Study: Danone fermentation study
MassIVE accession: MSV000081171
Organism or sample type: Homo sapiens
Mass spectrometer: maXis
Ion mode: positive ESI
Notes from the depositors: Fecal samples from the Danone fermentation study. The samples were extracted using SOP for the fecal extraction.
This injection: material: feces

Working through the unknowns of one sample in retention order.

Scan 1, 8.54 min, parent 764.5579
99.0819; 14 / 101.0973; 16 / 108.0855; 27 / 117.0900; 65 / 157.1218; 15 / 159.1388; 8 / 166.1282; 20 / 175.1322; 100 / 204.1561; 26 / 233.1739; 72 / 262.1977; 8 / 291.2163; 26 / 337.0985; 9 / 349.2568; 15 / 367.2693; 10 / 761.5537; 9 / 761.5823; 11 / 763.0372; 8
Best ion formula, uncertain: C44H79NO7P+. A better scan would help confirm this.
Peaks: 117.0900 C6H13O2+ | 157.1218 C9H17O2+ | 175.1322 C9H19O3+ | 233.1739 C12H25O4+ | 337.0985 C20H18O3P+

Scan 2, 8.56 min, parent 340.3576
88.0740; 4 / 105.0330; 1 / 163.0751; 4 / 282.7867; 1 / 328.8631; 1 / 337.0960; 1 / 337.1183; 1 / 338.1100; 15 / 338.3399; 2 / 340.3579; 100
Best ion formula, uncertain: C22H46NO+.

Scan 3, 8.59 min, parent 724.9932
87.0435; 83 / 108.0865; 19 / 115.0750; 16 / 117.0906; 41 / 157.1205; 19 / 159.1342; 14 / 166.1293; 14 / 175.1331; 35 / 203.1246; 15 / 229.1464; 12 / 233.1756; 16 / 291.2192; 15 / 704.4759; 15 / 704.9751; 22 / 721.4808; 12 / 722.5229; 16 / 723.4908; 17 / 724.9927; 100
Low-mass fragments fit 117.0906 C6H13O2+, 115.0750 C6H11O2+, 87.0435 C4H7O2+. No formula scored well. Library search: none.

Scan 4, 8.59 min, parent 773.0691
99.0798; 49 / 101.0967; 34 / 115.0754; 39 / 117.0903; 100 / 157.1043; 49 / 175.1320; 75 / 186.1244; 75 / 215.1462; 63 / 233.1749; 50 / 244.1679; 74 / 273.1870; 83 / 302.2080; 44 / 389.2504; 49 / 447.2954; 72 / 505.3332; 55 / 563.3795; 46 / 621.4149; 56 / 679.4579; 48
Low-mass fragments fit 117.0903 C6H13O2+, 115.0754 C6H11O2+, 99.0798 C6H11O+. No formula scored well. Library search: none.

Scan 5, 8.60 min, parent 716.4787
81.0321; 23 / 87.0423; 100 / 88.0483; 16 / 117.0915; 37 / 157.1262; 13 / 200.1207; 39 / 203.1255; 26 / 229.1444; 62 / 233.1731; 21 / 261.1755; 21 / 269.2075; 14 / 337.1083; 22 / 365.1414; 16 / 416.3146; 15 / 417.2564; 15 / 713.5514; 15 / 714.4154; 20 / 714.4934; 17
No formula scored well. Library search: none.

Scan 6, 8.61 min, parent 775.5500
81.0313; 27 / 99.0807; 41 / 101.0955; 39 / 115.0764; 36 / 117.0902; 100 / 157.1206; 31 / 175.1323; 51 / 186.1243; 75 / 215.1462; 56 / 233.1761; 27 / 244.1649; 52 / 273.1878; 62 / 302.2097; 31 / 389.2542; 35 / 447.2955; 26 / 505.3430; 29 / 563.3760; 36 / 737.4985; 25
Low-mass fragments fit 101.0955 C6H13O+, 99.0807 C6H11O+. No formula scored well. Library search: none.

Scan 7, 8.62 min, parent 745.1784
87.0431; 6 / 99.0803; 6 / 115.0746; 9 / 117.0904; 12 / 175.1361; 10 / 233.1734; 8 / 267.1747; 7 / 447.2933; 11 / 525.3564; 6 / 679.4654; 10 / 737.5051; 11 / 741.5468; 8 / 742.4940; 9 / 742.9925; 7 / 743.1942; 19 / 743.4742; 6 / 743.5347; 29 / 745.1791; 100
Low-mass fragments fit 117.0904 C6H13O2+, 99.0803 C6H11O+. No formula scored well. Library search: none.

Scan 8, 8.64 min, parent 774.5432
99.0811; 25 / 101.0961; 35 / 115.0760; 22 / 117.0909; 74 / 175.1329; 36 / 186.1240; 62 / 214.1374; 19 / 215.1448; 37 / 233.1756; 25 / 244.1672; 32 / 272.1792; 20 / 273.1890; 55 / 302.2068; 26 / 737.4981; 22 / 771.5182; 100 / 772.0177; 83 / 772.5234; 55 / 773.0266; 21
Low-mass fragments fit 117.0909 C6H13O2+, 101.0961 C6H13O+. No formula scored well. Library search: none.

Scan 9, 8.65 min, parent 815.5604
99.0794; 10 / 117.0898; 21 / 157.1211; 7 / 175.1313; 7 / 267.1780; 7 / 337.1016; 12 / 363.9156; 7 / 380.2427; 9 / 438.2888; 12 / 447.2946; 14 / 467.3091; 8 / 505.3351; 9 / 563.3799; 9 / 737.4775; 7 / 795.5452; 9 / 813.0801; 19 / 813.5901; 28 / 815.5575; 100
No formula scored well. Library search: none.

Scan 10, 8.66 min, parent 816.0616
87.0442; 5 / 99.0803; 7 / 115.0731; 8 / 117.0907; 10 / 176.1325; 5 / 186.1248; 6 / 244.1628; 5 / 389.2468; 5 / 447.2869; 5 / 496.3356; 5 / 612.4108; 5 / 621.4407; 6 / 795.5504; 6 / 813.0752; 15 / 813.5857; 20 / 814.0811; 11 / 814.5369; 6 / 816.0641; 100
Low-mass fragments fit 117.0907 C6H13O2+, 99.0803 C6H11O+, 87.0442 C4H7O2+. No formula scored well. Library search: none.

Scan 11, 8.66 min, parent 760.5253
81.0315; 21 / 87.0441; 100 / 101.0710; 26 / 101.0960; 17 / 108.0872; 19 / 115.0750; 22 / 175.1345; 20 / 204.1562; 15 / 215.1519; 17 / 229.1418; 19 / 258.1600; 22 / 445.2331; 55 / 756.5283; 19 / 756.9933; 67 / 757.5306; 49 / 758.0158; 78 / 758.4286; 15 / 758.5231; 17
Low-mass fragments fit 115.0750 C6H11O2+, 101.0960 C6H13O+, 101.0710 C4H9N2O+, 87.0441 C4H7O2+. No formula scored well. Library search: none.

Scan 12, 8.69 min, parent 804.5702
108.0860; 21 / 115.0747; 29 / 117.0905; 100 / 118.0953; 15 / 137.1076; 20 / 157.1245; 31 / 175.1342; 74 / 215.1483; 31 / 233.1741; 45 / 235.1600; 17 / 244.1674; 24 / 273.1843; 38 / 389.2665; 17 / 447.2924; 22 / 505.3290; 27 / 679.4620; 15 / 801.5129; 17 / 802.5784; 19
Low-mass fragments fit 117.0905 C6H13O2+, 115.0747 C6H11O2+. No formula scored well. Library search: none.

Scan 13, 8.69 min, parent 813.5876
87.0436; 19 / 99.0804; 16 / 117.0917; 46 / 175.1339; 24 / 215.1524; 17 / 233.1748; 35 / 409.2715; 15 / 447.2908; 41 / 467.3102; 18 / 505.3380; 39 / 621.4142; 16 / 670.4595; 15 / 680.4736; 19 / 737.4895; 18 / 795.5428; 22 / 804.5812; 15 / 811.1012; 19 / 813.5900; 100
Low-mass fragments fit 99.0804 C6H11O+, 87.0436 C4H7O2+. No formula scored well. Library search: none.

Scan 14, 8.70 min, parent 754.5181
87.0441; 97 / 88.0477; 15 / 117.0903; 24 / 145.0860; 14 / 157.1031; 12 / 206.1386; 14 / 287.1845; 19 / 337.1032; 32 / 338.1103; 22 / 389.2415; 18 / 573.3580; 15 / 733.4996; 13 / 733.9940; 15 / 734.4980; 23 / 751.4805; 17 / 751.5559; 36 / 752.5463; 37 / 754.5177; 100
Low-mass fragments fit 145.0860 C7H13O3+, 117.0903 C6H13O2+, 87.0441 C4H7O2+. No formula scored well. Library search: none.

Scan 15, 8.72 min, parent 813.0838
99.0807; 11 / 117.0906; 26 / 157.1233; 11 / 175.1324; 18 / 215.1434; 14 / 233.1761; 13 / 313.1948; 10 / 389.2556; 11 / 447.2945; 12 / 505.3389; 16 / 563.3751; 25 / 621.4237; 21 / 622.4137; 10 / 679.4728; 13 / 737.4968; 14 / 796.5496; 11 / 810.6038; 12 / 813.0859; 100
Low-mass fragments fit 117.0906 C6H13O2+, 99.0807 C6H11O+. No formula scored well. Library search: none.

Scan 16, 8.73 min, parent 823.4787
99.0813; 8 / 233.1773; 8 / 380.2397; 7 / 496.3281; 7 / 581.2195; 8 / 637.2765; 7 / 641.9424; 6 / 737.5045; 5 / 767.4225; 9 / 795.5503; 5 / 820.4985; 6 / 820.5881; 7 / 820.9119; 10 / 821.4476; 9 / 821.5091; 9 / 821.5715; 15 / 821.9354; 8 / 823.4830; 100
Best ion formula, uncertain: C42H72NaO14+. A better scan would help confirm this.

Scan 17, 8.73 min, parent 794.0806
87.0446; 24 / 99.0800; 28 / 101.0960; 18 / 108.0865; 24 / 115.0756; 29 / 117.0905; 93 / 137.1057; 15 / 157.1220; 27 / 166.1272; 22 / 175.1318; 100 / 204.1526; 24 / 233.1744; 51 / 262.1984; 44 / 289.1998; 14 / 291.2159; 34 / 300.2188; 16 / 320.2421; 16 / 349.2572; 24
Low-mass fragments fit 157.1220 C9H17O2+, 117.0905 C6H13O2+, 115.0756 C6H11O2+, 101.0960 C6H13O+, 99.0800 C6H11O+. No formula scored well. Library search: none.

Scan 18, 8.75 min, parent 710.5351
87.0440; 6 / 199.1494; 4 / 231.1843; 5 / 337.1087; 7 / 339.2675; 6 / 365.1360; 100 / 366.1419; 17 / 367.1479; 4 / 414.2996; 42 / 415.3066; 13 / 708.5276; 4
Best ion formula, uncertain: C44H72NO6+.

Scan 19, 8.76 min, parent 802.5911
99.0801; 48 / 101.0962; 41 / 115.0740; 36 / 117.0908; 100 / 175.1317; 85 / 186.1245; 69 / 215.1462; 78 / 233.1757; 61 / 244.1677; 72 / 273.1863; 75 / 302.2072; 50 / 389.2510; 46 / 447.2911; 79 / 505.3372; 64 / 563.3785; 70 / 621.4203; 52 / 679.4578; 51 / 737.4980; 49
Low-mass fragments fit 117.0908 C6H13O2+, 101.0962 C6H13O+, 99.0801 C6H11O+. No formula scored well. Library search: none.

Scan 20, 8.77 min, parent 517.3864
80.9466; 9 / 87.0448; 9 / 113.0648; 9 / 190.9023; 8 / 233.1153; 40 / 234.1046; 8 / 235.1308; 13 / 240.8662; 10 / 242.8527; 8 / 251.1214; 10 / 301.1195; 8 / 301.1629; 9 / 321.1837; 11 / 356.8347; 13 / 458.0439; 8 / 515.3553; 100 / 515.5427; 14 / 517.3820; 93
The ion is C30H54NaO5+. A better scan would help confirm this.

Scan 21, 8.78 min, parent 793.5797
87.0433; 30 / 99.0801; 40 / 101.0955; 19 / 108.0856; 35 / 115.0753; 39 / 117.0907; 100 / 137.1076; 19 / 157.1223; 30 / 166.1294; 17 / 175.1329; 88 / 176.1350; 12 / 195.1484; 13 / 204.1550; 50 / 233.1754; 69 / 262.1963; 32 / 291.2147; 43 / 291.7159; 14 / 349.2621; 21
Low-mass fragments fit 157.1223 C9H17O2+, 117.0907 C6H13O2+, 115.0753 C6H11O2+, 101.0955 C6H13O+, 99.0801 C6H11O+, 87.0433 C4H7O2+. No formula scored well. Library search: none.

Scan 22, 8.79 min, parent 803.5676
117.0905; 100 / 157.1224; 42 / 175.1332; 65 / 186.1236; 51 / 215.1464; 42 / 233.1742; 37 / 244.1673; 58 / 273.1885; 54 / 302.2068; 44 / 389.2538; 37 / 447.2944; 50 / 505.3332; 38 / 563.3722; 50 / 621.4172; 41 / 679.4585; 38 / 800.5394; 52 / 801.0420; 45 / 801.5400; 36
Low-mass fragments fit 157.1224 C9H17O2+, 117.0905 C6H13O2+. No formula scored well. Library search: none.

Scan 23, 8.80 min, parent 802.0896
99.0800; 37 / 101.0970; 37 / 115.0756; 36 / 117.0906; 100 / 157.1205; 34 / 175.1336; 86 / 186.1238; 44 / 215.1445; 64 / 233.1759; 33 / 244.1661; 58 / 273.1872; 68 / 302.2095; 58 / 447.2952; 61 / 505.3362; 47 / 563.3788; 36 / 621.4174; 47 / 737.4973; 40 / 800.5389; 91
Low-mass fragments fit 117.0906 C6H13O2+, 115.0756 C6H11O2+, 99.0800 C6H11O+. No formula scored well. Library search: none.

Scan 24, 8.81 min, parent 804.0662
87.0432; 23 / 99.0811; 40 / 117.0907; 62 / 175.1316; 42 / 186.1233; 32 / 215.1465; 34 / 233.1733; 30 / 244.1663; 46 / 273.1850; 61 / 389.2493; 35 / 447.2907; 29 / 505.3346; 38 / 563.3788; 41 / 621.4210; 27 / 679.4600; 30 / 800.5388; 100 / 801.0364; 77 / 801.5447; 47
Low-mass fragments fit 117.0907 C6H13O2+. No formula scored well. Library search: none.

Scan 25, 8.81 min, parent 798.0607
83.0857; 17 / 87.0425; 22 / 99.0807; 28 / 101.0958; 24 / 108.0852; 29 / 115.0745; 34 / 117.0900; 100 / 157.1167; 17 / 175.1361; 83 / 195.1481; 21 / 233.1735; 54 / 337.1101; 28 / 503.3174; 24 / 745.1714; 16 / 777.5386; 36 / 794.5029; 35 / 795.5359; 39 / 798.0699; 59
Low-mass fragments fit 101.0958 C6H13O+, 99.0807 C6H11O+, 83.0857 C6H11+. No formula scored well. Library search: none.
